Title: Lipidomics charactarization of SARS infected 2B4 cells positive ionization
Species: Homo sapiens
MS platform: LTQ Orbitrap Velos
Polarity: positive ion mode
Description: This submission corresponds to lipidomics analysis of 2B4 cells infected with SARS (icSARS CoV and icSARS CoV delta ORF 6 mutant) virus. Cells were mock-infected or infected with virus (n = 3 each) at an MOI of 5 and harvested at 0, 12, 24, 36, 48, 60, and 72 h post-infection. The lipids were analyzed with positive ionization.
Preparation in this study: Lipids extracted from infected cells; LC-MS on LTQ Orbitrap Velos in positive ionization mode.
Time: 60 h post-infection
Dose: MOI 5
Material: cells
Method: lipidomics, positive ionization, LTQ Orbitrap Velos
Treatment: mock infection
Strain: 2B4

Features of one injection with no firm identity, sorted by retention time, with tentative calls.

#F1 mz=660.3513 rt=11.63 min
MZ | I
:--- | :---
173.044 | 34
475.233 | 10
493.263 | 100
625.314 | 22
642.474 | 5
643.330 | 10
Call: Likely CC(C)(c1ccc(OCC(O)CO)cc1)c1ccc(OCC(O)COc2ccc(C(C)(C)c3ccc(OCC4CO4)cc3)cc2)cc1 (C39H46O8, [M+NH4]+). Likely class: Benzene and substituted derivatives. A better scan would help confirm this. Estimated probability 0.70.
Structure candidates for C39H46O8 [M+NH4]+, most likely first: 0.70 CC(C)(c1ccc(OCC(O)CO)cc1)c1ccc(OCC(O)COc2ccc(C(C)(C)c3ccc(OCC4CO4)cc3)cc2)cc1; 0.30 something else
Assigned peaks: 173.044 C7H9O5+; 475.233 C26H35O8+ (C13H15N lost); 493.263 C30H37O6+ (C9H13NO2 lost); 625.314 C39H45O7+ (H2O + NH3 lost); 643.330 C39H47O8+ (NH3 lost)

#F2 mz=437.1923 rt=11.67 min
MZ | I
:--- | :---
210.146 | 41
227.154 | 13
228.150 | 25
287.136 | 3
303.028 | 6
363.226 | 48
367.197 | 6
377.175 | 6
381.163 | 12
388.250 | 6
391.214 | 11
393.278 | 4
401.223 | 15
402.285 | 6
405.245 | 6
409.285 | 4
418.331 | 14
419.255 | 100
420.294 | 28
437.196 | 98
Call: Tentative composition C24H30NaO6+. A better scan would help confirm this. Much of the strong signal is not assigned to this ion.

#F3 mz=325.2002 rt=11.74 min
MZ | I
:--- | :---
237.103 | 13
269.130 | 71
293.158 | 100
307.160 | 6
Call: Tentative composition C18H29O5+. A better scan would help confirm this. Much of the strong signal is not assigned to this ion.

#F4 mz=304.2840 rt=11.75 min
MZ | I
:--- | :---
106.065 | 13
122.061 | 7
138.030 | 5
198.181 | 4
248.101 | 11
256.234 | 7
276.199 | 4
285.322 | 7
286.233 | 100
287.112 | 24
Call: Tentative composition C17H38NO3+. A better scan would help confirm this. Much of the strong signal is not assigned to this ion.

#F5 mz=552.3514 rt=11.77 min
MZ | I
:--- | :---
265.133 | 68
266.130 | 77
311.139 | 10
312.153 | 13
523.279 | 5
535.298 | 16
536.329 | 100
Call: Ranked ion formulas (unconfirmed): C30H50NO8+, score 0.16.

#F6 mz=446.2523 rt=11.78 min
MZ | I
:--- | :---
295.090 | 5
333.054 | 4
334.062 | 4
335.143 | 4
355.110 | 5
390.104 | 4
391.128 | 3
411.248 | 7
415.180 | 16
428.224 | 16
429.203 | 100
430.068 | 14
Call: Tentative composition C25H36NO6+. A better scan would help confirm this. Much of the strong signal is not assigned to this ion.

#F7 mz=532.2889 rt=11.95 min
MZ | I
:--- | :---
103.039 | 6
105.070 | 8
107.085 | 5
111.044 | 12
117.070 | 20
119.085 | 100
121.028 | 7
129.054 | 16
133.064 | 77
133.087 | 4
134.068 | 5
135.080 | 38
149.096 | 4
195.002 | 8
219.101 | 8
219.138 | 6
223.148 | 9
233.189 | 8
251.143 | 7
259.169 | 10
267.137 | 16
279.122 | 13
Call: Fragments with one fitting formula: 103.039 C4H7O3+. Ranked ion formulas (unconfirmed): C29H42NO8+, score 0.15.

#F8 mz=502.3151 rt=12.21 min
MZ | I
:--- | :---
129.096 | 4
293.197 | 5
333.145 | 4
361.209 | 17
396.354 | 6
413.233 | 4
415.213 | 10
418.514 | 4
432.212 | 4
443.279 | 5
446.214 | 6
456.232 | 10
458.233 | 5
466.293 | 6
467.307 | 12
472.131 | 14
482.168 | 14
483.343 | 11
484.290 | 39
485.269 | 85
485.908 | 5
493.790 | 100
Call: Tentative composition C29H44NO6+. A better scan would help confirm this. Much of the strong signal is not assigned to this ion.

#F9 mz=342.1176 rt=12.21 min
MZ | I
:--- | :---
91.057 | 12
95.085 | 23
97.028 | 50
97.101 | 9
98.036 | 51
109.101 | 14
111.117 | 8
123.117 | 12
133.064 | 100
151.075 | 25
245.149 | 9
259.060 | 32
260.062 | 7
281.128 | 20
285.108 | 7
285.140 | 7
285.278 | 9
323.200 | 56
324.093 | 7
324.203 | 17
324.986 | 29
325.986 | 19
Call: Fragments with one fitting formula: 111.117 C8H15+, 97.101 C7H13+.

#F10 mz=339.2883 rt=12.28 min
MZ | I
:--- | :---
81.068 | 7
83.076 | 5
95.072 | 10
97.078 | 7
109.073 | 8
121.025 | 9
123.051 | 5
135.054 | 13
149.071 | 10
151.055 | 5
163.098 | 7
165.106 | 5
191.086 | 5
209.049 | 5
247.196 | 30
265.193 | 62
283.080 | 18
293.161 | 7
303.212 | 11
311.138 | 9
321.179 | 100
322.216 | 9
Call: The ion is C21H39O3+. A better scan would help confirm this. Much of the strong signal is not assigned to this ion.

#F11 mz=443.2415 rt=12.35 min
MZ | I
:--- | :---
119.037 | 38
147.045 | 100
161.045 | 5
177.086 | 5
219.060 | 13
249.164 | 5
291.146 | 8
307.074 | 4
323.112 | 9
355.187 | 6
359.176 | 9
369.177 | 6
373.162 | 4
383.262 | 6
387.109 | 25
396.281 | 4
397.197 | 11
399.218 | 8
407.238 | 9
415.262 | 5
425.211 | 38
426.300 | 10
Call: Tentative composition C26H35O6+. A better scan would help confirm this. Much of the strong signal is not assigned to this ion.

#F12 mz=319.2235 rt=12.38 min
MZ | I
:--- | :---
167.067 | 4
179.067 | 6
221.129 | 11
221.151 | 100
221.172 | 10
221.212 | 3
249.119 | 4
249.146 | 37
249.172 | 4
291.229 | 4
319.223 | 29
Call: Likely formula C18H32O3 ([M+Na]+, ion C18H32NaO3+). A better scan would help confirm this. Estimated probability 0.76.
Assigned peaks: 167.067 C7H12NaO3+ (C11H20 lost); 179.067 C8H12NaO3+ (C10H20 lost); 221.151 C12H22NaO2+ (C6H10O lost); 249.146 C13H22NaO3+ (C5H10 lost); 291.229 C17H32NaO2+ (CO lost); 319.223 precursor

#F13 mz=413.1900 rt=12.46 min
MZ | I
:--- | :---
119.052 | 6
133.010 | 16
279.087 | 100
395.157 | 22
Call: Tentative composition C22H30NaO6+. A better scan would help confirm this. Estimated probability 0.68.
Assigned peaks: 133.010 C2H6NaO5+; 279.087 C14H15O6+ (C8H15Na lost)

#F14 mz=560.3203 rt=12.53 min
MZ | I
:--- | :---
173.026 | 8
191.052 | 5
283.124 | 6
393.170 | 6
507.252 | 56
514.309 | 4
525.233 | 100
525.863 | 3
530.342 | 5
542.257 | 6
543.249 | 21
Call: Tentative composition C31H46NO8+. A better scan would help confirm this. Much of the strong signal is not assigned to this ion.

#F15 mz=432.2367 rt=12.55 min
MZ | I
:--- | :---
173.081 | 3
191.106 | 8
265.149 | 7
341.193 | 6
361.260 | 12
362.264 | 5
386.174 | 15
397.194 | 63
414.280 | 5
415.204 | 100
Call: Tentative composition C24H34NO6+. A better scan would help confirm this.

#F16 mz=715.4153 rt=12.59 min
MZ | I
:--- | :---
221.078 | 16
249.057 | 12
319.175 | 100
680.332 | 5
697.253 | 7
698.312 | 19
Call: Ranked ion formulas (unconfirmed): C42H60NaO8+, score 0.08.

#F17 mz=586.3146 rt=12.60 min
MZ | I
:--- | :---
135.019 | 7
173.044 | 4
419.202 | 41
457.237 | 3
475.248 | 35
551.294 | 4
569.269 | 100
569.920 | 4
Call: The ion is C36H44NO6+. A better scan would help confirm this. Much of the strong signal is not assigned to this ion.

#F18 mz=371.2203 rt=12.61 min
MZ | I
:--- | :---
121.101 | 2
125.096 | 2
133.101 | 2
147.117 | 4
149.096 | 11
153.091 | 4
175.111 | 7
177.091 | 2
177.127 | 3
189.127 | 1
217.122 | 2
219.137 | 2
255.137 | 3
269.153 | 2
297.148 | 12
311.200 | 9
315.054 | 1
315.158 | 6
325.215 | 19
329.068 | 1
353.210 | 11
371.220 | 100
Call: Likely formula C23H30O4 ([M+H]+, ion C23H31O4+). Estimated probability 0.71.
Assigned peaks: 121.101 C9H13+; 125.096 C8H13O+; 133.101 C10H13+; 147.117 C11H15+; 149.096 C10H13O+; 153.091 C9H13O2+; 175.111 C12H15O+ (C11H16O3 lost); 177.091 C11H13O2+ (C12H18O2 lost); 177.127 C12H17O+ (C11H14O3 lost); 189.127 C13H17O+ (C10H14O3 lost); 217.122 C14H17O2+ (C9H14O2 lost); 219.137 C14H19O2+ (C9H12O2 lost); 255.137 C17H19O2+ (C6H12O2 lost); 269.153 C18H21O2+ (C5H10O2 lost); 297.148 C19H21O3+ (C4H10O lost); 311.200 C21H27O2+ (C2H4O2 lost); 315.158 C19H23O4+ (C4H8 lost); 325.215 C22H29O2+ (CH2O2 lost); 353.210 C23H29O3+ (H2O lost); 371.220 precursor

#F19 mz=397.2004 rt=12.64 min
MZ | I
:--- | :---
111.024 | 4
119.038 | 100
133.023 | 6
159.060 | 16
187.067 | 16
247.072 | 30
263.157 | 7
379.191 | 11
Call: Tentative composition C24H29O5+. A better scan would help confirm this. Much of the strong signal is not assigned to this ion.

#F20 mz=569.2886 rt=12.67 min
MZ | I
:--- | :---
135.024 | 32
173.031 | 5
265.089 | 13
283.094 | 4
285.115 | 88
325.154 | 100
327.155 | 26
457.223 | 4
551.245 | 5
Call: Likely formula C36H40O6 ([M+H]+, ion C36H41O6+). A better scan would help confirm this. Estimated probability 0.74.
Structure candidates for C36H40O6 [M+H]+, most likely first: 0.22 CC1(C)c2ccc(cc2)OCC(O)COc2ccc(cc2)C(C)(C)c2ccc(cc2)OCC(O)COc2ccc1cc2; 0.18 CC(C)(c1ccc(O)cc1)c1ccc(OCC(O)COc2ccc(C(C)(C)c3ccc(OCC4CO4)cc3)cc2)cc1; 0.60 something else
Assigned peaks: 283.094 C17H15O4+; 285.115 C17H17O4+; 327.155 C20H23O4+

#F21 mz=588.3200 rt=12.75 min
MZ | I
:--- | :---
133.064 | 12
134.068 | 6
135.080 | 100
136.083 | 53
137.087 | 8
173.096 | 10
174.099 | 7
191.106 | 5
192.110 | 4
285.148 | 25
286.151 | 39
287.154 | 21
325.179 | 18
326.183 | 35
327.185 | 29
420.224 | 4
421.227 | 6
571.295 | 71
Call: Losses from the precursor: NH3 to 571.295. Ranked ion formulas (unconfirmed): C31H46N3O8+, score 0.12.

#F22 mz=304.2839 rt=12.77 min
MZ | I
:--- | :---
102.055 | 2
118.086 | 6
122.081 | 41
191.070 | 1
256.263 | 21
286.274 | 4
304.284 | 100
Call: Tentatively N,N-bis(2-hydroxyethyl)tridecan-1-amine oxide, CCCCCCCCCCCCC[N+]([O-])(CCO)CCO or a related isomer (C17H37NO3, [M+H]+). Likely class: Organonitrogen compounds. Estimated probability 0.52.
Structure candidates for C17H37NO3 [M+H]+, most likely first: 0.38 N,N-bis(2-hydroxyethyl)tridecan-1-amine oxide, CCCCCCCCCCCCC[N+]([O-])(CCO)CCO; 0.62 something else
Assigned peaks: 102.055 C4H8NO2+; 118.086 C5H12NO2+ (C12H26O lost); 122.081 C4H12NO3+ (C13H26 lost); 256.263 C16H34NO+ (CH4O2 lost); 286.274 C17H36NO2+ (H2O lost); 304.284 precursor
